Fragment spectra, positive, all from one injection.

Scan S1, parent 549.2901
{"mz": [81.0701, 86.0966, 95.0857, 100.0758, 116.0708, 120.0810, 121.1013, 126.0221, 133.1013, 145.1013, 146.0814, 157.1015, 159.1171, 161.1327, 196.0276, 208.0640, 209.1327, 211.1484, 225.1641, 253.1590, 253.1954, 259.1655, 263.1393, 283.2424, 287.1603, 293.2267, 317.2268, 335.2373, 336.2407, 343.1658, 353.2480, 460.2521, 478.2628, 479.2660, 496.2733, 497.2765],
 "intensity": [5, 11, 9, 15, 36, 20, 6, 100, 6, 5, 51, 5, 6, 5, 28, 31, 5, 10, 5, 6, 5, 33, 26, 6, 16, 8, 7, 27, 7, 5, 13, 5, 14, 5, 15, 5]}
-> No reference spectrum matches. Formula: undetermined. Fragments with one fitting formula: 159.1171 C12H15+, 157.1015 C12H13+, 146.0814 C6H12NO3+, 133.1013 C10H13+, 120.0810 C8H10N+, 116.0708 C5H10NO2+, 100.0758 C5H10NO+, 95.0857 C7H11+, 86.0966 C5H12N+, 81.0701 C6H9+. Commonly read as 120.0810 (phenylalanine immonium), though other structures fit. tR 2.9 min.

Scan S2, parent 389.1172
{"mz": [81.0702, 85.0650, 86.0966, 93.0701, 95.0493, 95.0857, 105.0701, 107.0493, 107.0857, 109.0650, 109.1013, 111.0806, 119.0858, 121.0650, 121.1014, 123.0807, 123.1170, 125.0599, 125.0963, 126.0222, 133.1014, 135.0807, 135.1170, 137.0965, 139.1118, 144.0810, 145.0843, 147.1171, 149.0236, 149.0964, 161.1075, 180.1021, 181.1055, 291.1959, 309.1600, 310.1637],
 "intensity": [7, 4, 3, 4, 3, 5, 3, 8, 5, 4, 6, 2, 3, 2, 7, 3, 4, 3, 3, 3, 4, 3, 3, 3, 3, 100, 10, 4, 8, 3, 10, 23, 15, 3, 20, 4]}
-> Likely formula C19H20N2O5S ([M+H]+, ion C19H21N2O5S+). Confidence 0.89. tR 2.9 min.
Peak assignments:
m/z 81.0702 C6H9+
m/z 93.0701 C7H9+
m/z 95.0857 C7H11+
m/z 107.0493 C7H7O+
m/z 107.0857 C8H11+
m/z 109.0650 C7H9O+
m/z 109.1013 C8H13+
m/z 144.0810 C10H10N+
m/z 149.0236 C8H5O3+
m/z 161.1075 C10H13N2+
m/z 180.1021 C10H14NO2+
m/z 181.1055 C11H17S+
m/z 309.1600 C19H21N2O2+ (loss of SO3)
Candidates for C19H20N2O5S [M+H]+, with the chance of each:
0.22 O=C(CCc1ccc(OS(=O)(=O)O)cc1)NCCc1c[nH]c2ccccc12 (in silico)
0.78 other

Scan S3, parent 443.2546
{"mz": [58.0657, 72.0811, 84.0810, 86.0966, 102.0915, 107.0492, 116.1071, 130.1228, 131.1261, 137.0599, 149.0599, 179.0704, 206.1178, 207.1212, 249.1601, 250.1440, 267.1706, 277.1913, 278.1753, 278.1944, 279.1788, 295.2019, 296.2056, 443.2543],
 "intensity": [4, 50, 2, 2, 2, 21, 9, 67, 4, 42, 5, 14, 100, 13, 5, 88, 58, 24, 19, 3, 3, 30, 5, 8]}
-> Likely formula C25H34N2O5 ([M+H]+, ion C25H35N2O5+). Confidence 0.76. tR 2.9 min.
Peak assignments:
m/z 72.0811 C4H10N+
m/z 107.0492 C7H7O+
m/z 116.1071 C6H14NO+
m/z 130.1228 C7H16NO+
m/z 137.0599 C8H9O2+
m/z 149.0599 C9H9O2+
m/z 179.0704 C10H11O3+
m/z 206.1178 C12H16NO2+
m/z 249.1601 C14H21N2O2+
m/z 250.1440 C14H20NO3+
m/z 267.1706 C14H23N2O3+
m/z 277.1913 C16H25N2O2+
m/z 278.1753 C16H24NO3+
m/z 295.2019 C16H27N2O3+
m/z 443.2543 precursor
Candidates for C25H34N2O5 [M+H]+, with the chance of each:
0.18 O=C(CCc1ccc(O)cc1)NCCCN(CCCCO)C(=O)CCc1ccc(O)cc1 (in silico)
0.82 other

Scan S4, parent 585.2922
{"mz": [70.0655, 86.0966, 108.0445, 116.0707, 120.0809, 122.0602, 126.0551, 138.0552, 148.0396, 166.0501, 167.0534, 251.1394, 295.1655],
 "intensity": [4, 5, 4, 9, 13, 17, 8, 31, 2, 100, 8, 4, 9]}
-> Best ion formula, uncertain: C30H41N4O8+. Another ion of the same compound would help confirm this. Confidence 0.64. tR 2.9 min.
Peak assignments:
m/z 86.0966 C5H12N+
m/z 116.0707 C5H10NO2+
m/z 120.0809 C8H10N+
m/z 122.0602 C7H8NO+
m/z 126.0551 C6H8NO2+
m/z 138.0552 C7H8NO2+
m/z 166.0501 C8H8NO3+
m/z 295.1655 C15H23N2O4+

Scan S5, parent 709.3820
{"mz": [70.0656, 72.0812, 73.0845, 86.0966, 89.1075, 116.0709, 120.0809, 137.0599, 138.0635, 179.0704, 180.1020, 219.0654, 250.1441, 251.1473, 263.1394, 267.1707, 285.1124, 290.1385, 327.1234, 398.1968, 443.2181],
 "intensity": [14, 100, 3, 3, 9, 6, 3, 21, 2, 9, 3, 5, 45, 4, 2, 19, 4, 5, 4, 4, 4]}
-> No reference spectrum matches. Tentative formulas, best first: C38H53N4O9+ (97% of fragment height). Fragments with one fitting formula: 116.0709 C5H10NO2+, 89.1075 C4H13N2+, 72.0812 C4H10N+, 70.0656 C4H8N+. tR 2.9 min.

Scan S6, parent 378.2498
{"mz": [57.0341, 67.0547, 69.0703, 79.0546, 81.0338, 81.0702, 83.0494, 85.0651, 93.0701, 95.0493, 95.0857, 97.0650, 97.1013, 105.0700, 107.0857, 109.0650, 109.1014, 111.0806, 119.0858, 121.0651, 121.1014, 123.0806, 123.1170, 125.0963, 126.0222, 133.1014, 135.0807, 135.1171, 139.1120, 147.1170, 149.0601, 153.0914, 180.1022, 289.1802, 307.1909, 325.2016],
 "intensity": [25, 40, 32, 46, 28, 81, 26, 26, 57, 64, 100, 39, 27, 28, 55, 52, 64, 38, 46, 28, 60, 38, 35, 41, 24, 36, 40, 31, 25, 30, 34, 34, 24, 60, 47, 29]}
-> Best ion formula, uncertain: C18H36NO7+. Confidence 0.83. tR 2.9 min.
Peak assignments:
m/z 57.0341 C3H5O+
m/z 67.0547 C5H7+
m/z 69.0703 C5H9+
m/z 79.0546 C6H7+
m/z 81.0338 C5H5O+
m/z 81.0702 C6H9+
m/z 83.0494 C5H7O+
m/z 85.0651 C5H9O+
m/z 93.0701 C7H9+
m/z 95.0493 C6H7O+
m/z 95.0857 C7H11+
m/z 97.0650 C6H9O+
m/z 97.1013 C7H13+
m/z 105.0700 C8H9+
m/z 107.0857 C8H11+
m/z 109.0650 C7H9O+
m/z 109.1014 C8H13+
m/z 111.0806 C7H11O+
m/z 119.0858 C9H11+
m/z 121.0651 C8H9O+
m/z 123.0806 C8H11O+
m/z 123.1170 C9H15+
m/z 125.0963 C8H13O+
m/z 133.1014 C10H13+
m/z 135.0807 C9H11O+
m/z 135.1171 C10H15+
m/z 139.1120 C9H15O+
m/z 147.1170 C11H15+
m/z 149.0601 C9H9O2+
m/z 153.0914 C9H13O2+
m/z 180.1022 C10H14NO2+
m/z 289.1802 C18H25O3+ (loss of H11NO4)
m/z 307.1909 C18H27O4+ (loss of H9NO3)
m/z 325.2016 C18H29O5+ (loss of 2 H2O + NH3)

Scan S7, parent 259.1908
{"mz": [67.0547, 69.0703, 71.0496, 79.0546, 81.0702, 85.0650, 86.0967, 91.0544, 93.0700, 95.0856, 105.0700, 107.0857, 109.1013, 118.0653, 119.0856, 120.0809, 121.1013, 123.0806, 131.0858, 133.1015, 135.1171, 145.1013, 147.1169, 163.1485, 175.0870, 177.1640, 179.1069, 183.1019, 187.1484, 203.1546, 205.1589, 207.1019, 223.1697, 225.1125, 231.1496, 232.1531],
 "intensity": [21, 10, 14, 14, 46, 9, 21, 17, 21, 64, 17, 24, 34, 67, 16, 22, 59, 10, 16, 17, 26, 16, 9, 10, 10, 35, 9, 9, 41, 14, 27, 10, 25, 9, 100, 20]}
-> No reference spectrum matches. Formula: undetermined. Precursor loses 2 H2O to 223.1697, 3 H2O to 205.1589. Fragments with one fitting formula: 120.0809 C8H10N+, 118.0653 C8H8N+, 109.1013 C8H13+, 95.0856 C7H11+, 86.0967 C5H12N+, 85.0650 C5H9O+, 81.0702 C6H9+, 71.0496 C4H7O+, 69.0703 C5H9+, 67.0547 C5H7+. Commonly read as 120.0809 (phenylalanine immonium), 86.0967 (leucine or isoleucine immonium), though other structures fit. tR 2.9 min.

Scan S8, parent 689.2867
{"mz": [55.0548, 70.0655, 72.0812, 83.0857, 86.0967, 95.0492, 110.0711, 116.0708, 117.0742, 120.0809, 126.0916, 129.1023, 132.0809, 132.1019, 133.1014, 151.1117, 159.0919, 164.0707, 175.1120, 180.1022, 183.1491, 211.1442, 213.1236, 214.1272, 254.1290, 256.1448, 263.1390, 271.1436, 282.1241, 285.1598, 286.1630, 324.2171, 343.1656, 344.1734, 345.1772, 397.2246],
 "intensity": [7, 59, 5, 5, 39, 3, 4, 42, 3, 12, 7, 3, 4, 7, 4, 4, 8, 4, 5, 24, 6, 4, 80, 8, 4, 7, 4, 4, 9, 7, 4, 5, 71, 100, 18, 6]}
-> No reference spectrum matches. Formula: undetermined. Fragments with one fitting formula: 159.0919 C10H11N2+, 132.1019 C6H14NO2+, 126.0916 C7H12NO+, 120.0809 C8H10N+, 116.0708 C5H10NO2+, 86.0967 C5H12N+, 72.0812 C4H10N+, 70.0655 C4H8N+, 55.0548 C4H7+. Commonly read as 86.0967 (leucine or isoleucine immonium), 70.0655 (proline immonium), though other structures fit. tR 2.9 min.

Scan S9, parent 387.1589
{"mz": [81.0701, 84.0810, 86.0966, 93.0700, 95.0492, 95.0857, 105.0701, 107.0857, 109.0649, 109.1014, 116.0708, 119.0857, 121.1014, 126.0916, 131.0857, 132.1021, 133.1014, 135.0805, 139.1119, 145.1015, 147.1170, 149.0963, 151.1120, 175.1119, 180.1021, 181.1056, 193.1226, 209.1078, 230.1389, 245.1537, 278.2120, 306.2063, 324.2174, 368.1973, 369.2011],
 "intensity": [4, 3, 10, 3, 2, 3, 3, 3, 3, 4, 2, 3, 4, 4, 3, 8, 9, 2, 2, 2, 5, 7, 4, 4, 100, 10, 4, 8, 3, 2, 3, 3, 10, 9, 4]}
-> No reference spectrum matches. Tentative formulas, best first: C17H27N2O6S+ (76% of fragment height); C20H24ClN4O2+ (76% of fragment height). Fragments with one fitting formula: 149.0963 C10H13O+, 147.1170 C11H15+, 133.1014 C10H13+, 132.1021 C6H14NO2+, 86.0966 C5H12N+. tR 3.0 min.

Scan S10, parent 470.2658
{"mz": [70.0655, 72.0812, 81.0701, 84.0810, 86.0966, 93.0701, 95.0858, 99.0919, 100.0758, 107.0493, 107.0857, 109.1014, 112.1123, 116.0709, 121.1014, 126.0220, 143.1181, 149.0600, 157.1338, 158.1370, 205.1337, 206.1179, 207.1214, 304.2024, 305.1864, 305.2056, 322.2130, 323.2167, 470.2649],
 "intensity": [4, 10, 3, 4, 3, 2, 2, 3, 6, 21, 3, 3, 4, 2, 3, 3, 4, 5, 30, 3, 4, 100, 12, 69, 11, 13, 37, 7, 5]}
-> Best ion formula, uncertain: C26H36N3O5+. Confidence 0.57. tR 2.9 min.
Peak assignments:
m/z 70.0655 C4H8N+
m/z 72.0812 C4H10N+
m/z 100.0758 C5H10NO+
m/z 107.0493 C7H7O+
m/z 112.1123 C7H14N+
m/z 143.1181 C7H15N2O+
m/z 149.0600 C9H9O2+
m/z 157.1338 C8H17N2O+
m/z 205.1337 C12H17N2O+
m/z 206.1179 C12H16NO2+
m/z 304.2024 C17H26N3O2+
m/z 305.1864 C17H25N2O3+
m/z 322.2130 C17H28N3O3+
m/z 470.2649 precursor
Candidates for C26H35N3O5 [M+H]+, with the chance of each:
0.13 O=CNCCCCN(CCCNC(=O)CCc1ccc(O)cc1)C(=O)CCc1ccc(O)cc1 (in silico)
0.87 other

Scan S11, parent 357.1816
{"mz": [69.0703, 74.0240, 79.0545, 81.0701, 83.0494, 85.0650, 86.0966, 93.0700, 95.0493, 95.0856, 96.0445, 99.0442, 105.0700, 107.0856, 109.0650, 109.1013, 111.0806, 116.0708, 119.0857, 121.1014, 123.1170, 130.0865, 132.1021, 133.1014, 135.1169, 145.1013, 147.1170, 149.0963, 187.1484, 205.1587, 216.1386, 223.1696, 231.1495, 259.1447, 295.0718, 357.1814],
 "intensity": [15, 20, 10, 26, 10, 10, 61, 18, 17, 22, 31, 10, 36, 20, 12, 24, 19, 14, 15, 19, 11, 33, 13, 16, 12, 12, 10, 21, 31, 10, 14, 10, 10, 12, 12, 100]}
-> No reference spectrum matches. Tentative formulas, best first: C20H25N2O4+ (100% of fragment height). The first would be C20H24N2O4 as [M+H]+. Assuming C20H25N2O4+: fragment formulas: 259.1447 C15H19N2O2+, 231.1495 C14H19N2O+, 216.1386 C14H18NO+, 205.1587 C14H21O+, 187.1484 C14H19+, 149.0963 C10H13O+, 147.1170 C11H15+, 145.1013 C11H13+, 135.1169 C10H15+, 133.1014 C10H13+, 132.1021 C6H14NO2+, 130.0865 C6H12NO2+, 123.1170 C9H15+, 119.0857 C9H11+, 116.0708 C5H10NO2+, 111.0806 C7H11O+, 109.1013 C8H13+, 109.0650 C7H9O+, 107.0856 C8H11+, 105.0700 C8H9+, 99.0442 C5H7O2+, 96.0445 C5H6NO+, 95.0856 C7H11+, 95.0493 C6H7O+, 93.0700 C7H9+, 86.0966 C5H12N+, 85.0650 C5H9O+, 83.0494 C5H7O+, 81.0701 C6H9+, 79.0545 C6H7+, 74.0240 C2H4NO2+, 69.0703 C5H9+. tR 2.9 min.

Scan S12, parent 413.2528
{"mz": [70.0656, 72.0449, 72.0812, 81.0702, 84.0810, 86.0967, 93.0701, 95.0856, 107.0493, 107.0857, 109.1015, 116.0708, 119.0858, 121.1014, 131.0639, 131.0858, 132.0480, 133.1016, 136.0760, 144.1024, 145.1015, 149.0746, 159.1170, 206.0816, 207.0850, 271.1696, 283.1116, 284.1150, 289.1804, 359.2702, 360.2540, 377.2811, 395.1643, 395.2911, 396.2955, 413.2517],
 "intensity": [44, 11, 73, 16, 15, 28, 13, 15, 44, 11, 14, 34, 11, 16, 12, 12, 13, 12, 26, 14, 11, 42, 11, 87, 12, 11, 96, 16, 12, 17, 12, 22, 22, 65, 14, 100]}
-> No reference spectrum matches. Formula: undetermined. Fragments with one fitting formula: 159.1170 C12H15+, 145.1015 C11H13+, 144.1024 C7H14NO2+, 136.0760 C8H10NO+, 133.1016 C10H13+, 131.0858 C10H11+, 119.0858 C9H11+, 116.0708 C5H10NO2+, 109.1015 C8H13+, 107.0857 C8H11+, 107.0493 C7H7O+, 95.0856 C7H11+, 93.0701 C7H9+, 86.0967 C5H12N+, 84.0810 C5H10N+, 81.0702 C6H9+, 72.0812 C4H10N+, 72.0449 C3H6NO+, 70.0656 C4H8N+. Commonly read as 136.0760 (tyrosine immonium), 86.0967 (leucine or isoleucine immonium), 84.0810 (lysine or pipecolate immonium), though other structures fit. tR 2.9 min.

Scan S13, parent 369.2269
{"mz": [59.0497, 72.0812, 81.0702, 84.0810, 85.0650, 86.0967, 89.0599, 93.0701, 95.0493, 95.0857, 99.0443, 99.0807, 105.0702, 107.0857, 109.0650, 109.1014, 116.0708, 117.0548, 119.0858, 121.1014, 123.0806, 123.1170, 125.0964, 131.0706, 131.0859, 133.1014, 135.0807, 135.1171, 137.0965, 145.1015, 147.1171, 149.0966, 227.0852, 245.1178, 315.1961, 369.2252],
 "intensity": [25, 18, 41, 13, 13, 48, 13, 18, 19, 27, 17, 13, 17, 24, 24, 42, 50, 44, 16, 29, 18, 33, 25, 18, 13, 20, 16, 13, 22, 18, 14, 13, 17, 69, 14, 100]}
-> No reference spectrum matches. Formula: undetermined. Precursor loses 3 H2O to 315.1961. Fragments with one fitting formula: 149.0966 C10H13O+, 147.1171 C11H15+, 145.1015 C11H13+, 137.0965 C9H13O+, 135.1171 C10H15+, 135.0807 C9H11O+, 133.1014 C10H13+, 131.0859 C10H11+, 131.0706 C6H11O3+, 125.0964 C8H13O+, 123.1170 C9H15+, 123.0806 C8H11O+, 119.0858 C9H11+, 117.0548 C5H9O3+, 116.0708 C5H10NO2+, 109.1014 C8H13+, 109.0650 C7H9O+, 107.0857 C8H11+, 105.0702 C8H9+, 99.0807 C6H11O+, 99.0443 C5H7O2+, 95.0857 C7H11+, 95.0493 C6H7O+, 93.0701 C7H9+, 89.0599 C4H9O2+, 86.0967 C5H12N+, 85.0650 C5H9O+, 84.0810 C5H10N+, 81.0702 C6H9+, 72.0812 C4H10N+, 59.0497 C3H7O+. Commonly read as 89.0599 (polyethylene glycol unit), 86.0967 (leucine or isoleucine immonium), 84.0810 (lysine or pipecolate immonium), though other structures fit. tR 2.9 min.

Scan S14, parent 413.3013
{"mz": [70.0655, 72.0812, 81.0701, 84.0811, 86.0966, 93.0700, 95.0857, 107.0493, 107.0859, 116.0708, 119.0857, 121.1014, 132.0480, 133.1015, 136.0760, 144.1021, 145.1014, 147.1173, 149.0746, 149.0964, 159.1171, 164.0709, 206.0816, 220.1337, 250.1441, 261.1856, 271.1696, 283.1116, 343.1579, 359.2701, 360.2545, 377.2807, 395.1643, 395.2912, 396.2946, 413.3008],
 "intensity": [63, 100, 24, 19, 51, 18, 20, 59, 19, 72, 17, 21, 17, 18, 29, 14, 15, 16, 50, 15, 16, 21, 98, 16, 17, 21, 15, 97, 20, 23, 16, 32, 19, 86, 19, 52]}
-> Likely formula C22H40N2O5 ([M+H]+, ion C22H41N2O5+). Confidence 0.75. tR 2.9 min.
Peak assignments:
m/z 70.0655 C4H8N+
m/z 72.0812 C4H10N+
m/z 81.0701 C6H9+
m/z 84.0811 C5H10N+
m/z 86.0966 C5H12N+
m/z 93.0700 C7H9+
m/z 95.0857 C7H11+
m/z 107.0493 C7H7O+
m/z 107.0859 C8H11+
m/z 116.0708 C5H10NO2+
m/z 119.0857 C9H11+
m/z 133.1015 C10H13+
m/z 136.0760 C8H10NO+
m/z 144.1021 C7H14NO2+
m/z 145.1014 C11H13+
m/z 147.1173 C11H15+
m/z 149.0964 C10H13O+
m/z 159.1171 C12H15+
m/z 164.0709 C9H10NO2+
m/z 206.0816 C11H12NO3+
m/z 220.1337 C13H18NO2+
m/z 359.2701 C22H35N2O2+ (loss of 3 H2O)
m/z 360.2545 C22H34NO3+ (loss of 2 H2O + NH3)
m/z 377.2807 C22H37N2O3+ (loss of 2 H2O)
m/z 395.2912 C22H39N2O4+ (loss of H2O)
m/z 413.3008 precursor

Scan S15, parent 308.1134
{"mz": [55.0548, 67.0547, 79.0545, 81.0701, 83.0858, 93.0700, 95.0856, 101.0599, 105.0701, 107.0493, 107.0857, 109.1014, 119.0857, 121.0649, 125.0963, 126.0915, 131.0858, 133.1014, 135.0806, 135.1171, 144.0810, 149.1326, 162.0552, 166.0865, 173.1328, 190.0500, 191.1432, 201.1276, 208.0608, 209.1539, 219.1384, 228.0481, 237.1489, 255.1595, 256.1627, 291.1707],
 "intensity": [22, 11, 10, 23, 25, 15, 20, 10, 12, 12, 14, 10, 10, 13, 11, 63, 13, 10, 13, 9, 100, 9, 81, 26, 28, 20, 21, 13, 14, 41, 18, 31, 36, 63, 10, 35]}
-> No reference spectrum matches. Formula: undetermined. Precursor loses C6H10O4 to 162.0552. Fragments with one fitting formula: 149.1326 C11H17+, 144.0810 C10H10N+, 135.1171 C10H15+, 135.0806 C9H11O+, 133.1014 C10H13+, 131.0858 C10H11+, 126.0915 C7H12NO+, 125.0963 C8H13O+, 121.0649 C8H9O+, 119.0857 C9H11+, 109.1014 C8H13+, 107.0857 C8H11+, 107.0493 C7H7O+, 105.0701 C8H9+, 101.0599 C5H9O2+, 95.0856 C7H11+, 93.0700 C7H9+, 83.0858 C6H11+, 81.0701 C6H9+, 79.0545 C6H7+, 67.0547 C5H7+, 55.0548 C4H7+. tR 2.9 min.

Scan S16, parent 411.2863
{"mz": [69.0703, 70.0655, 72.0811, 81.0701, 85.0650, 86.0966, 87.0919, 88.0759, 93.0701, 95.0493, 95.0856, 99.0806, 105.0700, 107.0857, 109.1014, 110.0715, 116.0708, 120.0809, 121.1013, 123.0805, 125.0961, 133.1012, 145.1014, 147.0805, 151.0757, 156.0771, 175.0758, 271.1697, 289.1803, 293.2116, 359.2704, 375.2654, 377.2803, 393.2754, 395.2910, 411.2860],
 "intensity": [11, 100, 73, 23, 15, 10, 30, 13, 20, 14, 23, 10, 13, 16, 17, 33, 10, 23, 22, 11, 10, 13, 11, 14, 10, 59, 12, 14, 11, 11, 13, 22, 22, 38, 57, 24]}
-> Best ion formula, uncertain: C22H39N2O5+. Another ion of the same compound would help confirm this. Confidence 0.51. tR 2.9 min.
Peak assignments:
m/z 69.0703 C5H9+
m/z 70.0655 C4H8N+
m/z 72.0811 C4H10N+
m/z 81.0701 C6H9+
m/z 85.0650 C5H9O+
m/z 86.0966 C5H12N+
m/z 87.0919 C4H11N2+
m/z 88.0759 C4H10NO+
m/z 93.0701 C7H9+
m/z 95.0493 C6H7O+
m/z 95.0856 C7H11+
m/z 99.0806 C6H11O+
m/z 105.0700 C8H9+
m/z 107.0857 C8H11+
m/z 109.1014 C8H13+
m/z 116.0708 C5H10NO2+
m/z 120.0809 C8H10N+
m/z 123.0805 C8H11O+
m/z 125.0961 C8H13O+
m/z 133.1012 C10H13+
m/z 145.1014 C11H13+
m/z 147.0805 C10H11O+
m/z 151.0757 C9H11O2+
m/z 175.0758 C11H11O2+
m/z 293.2116 C18H29O3+
m/z 375.2654 C22H35N2O3+ (loss of 2 H2O)
m/z 393.2754 C22H37N2O4+ (loss of H2O)
m/z 411.2860 precursor

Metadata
Species: Mus musculus
Mass spectrometer: Q Exactive
Method: C18 positive mode DDA Q Exactive
Material: feces
Data set: Maternal Infant Mouse Antibiotics
Accession: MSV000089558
